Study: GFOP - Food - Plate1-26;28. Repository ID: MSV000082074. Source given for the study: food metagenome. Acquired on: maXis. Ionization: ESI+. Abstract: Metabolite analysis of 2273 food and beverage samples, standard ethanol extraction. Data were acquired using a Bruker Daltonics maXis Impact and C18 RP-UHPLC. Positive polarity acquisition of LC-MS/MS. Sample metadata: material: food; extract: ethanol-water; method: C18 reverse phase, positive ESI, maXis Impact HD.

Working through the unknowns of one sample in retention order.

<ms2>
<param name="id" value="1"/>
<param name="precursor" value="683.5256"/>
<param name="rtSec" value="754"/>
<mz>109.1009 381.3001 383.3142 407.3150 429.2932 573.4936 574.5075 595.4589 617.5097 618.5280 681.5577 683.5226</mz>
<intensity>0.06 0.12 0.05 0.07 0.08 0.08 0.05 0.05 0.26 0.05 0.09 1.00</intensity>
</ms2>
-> Best ion formula, uncertain: C41H72NaO6+. This scan alone may not settle the call.

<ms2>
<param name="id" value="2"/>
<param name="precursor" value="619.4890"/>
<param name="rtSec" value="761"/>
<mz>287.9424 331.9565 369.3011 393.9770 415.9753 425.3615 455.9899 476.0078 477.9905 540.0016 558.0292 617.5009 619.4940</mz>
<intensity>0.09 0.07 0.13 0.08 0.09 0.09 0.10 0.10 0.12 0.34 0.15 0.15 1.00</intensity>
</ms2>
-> Best ion formula, uncertain: C36H68NaO6+. This scan alone may not settle the call.

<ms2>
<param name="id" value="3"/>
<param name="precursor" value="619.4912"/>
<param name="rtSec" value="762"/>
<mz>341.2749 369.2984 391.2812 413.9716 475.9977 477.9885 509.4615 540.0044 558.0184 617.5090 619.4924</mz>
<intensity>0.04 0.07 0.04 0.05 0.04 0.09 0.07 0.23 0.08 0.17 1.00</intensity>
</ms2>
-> The ion is C36H68NaO6+.

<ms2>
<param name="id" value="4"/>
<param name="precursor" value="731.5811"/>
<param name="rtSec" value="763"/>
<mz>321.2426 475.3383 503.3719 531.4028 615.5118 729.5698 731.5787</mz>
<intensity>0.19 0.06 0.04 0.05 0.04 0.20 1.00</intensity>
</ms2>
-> Ranked ion formulas (unconfirmed): C40H79N2O9+ 0.39.

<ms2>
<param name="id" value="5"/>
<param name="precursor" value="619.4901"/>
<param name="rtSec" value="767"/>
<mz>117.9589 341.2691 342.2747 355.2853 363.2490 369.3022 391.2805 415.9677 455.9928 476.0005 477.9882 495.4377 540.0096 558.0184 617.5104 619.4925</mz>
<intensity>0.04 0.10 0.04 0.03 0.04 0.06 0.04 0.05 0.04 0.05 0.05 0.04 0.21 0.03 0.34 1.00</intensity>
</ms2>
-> The ion is C36H68NaO6+. This scan alone may not settle the call.

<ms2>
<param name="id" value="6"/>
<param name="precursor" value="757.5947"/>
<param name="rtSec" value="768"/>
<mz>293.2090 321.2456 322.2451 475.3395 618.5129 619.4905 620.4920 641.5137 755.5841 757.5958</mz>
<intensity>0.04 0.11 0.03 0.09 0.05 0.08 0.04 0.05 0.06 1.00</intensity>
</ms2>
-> Best ion formula, uncertain: C45H82NaO7+.
Fragment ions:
  757.5958 C45H82NaO7+ (precursor)
  641.5137 C39H70NaO5+ (loss of C6H12O2)
  475.3395 C27H48NaO5+
  321.2456 C20H33O3+
  293.2090 C16H30NaO3+

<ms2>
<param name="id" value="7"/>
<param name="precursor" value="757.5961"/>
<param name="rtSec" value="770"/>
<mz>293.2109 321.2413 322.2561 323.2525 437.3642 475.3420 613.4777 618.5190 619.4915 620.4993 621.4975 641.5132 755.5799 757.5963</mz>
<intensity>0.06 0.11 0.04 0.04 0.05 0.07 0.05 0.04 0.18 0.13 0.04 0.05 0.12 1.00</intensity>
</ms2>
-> Best ion formula, uncertain: C45H82NaO7+.
Fragment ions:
  757.5963 C45H82NaO7+ (precursor)
  641.5132 C39H70NaO5+ (loss of C6H12O2)
  619.4915 C36H68NaO6+ (loss of C9H14O)
  321.2413 C18H34NaO3+
  293.2109 C16H30NaO3+

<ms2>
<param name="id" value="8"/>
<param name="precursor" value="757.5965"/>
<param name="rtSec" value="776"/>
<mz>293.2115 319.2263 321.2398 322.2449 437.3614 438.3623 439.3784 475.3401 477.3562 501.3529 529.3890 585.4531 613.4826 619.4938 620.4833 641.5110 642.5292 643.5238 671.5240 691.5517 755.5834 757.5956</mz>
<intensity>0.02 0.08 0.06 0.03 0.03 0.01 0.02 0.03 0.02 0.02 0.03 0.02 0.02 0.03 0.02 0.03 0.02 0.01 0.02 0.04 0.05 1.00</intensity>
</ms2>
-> Best ion formula, uncertain: C45H82NaO7+.
Fragment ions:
  757.5956 C45H82NaO7+ (precursor)
  671.5240 C40H72NaO6+ (loss of C5H10O)
  613.4826 C37H66NaO5+ (loss of C8H16O2)
  585.4531 C35H62NaO5+ (loss of C10H20O2)
  529.3890 C31H54NaO5+
  477.3562 C27H50NaO5+
  475.3401 C27H48NaO5+
  437.3614 C25H50NaO4+
  319.2263 C18H32NaO3+

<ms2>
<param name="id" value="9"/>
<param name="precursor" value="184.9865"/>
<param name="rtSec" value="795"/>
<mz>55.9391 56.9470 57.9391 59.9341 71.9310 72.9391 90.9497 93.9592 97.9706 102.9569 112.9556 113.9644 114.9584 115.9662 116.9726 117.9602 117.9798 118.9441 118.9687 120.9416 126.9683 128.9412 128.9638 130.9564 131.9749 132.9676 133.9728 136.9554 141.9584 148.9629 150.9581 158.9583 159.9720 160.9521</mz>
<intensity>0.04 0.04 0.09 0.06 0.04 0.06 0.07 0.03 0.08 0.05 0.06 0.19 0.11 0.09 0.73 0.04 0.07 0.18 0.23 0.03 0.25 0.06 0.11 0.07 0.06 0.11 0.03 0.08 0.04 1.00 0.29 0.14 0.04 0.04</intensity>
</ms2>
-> Reads as inorganic or metal-containing ion.
